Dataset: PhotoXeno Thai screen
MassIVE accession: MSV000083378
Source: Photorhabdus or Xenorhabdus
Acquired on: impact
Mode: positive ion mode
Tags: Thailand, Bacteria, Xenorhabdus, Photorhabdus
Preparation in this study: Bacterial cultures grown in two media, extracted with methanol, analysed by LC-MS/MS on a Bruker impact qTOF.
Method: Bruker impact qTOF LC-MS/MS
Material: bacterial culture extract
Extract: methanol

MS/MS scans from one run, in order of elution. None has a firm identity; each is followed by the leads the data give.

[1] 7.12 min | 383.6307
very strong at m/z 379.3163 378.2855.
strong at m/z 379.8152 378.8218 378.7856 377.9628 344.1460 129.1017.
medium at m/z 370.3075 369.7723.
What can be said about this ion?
No formula scored well. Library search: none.

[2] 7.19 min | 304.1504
very strong at m/z 129.0692 [C10H9+].
strong at m/z 133.0640 [C9H9O+].
medium at m/z 157.0645 [C11H9O+] 132.0801 [C9H10N+] 130.0726 128.0616 121.0638 [C8H9O+] 115.0535 [C9H7+] 95.0843 [C7H11+].
weak at m/z 123.1156.
Annotation?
Ion formula probably C17H22NO4+. This ion alone may not settle the call.

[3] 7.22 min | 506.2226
very strong at m/z 506.2262 [C26H33N3NaO6+ (precursor)] 359.1580 133.0851.
strong at m/z 304.1534 129.0699 [C10H9+] 124.0803 102.0659 [C3H8N3O+] 100.1110 [C6H14N+].
medium at m/z 354.2728 142.0474.
Identity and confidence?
Ion C26H33N3NaO6+, likely [M+Na]+ of C26H33N3O6; structure open. This ion alone may not settle the call.

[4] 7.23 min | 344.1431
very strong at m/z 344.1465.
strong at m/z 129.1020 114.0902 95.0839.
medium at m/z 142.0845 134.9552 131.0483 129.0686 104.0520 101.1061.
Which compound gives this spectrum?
Small ions: 101.1061 C5H13N2+. Ranked ion formulas (unconfirmed): C14H22N3O7+ (87% of fragment height). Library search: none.

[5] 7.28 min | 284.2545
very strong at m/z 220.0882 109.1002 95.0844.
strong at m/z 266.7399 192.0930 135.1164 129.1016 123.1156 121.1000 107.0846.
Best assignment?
No formula scored well. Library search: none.

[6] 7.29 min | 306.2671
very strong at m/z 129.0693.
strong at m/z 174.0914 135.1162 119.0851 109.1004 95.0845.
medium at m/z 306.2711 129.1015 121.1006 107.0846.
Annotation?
No formula scored well. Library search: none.

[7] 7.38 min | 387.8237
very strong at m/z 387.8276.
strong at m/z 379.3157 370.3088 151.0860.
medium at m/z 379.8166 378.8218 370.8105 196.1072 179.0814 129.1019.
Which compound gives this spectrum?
No formula scored well. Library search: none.

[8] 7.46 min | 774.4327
very strong at m/z 512.2496 413.1816.
strong at m/z 431.1923 159.0916 [C10H11N2+] 130.0644 [C9H8N+].
medium at m/z 530.2602 [C26H36N5O7+] 513.2528 414.1849 312.1344 296.1240.
Best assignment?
Ion C38H60N7O10+, likely [M+H]+ of C38H59N7O10; structure open.
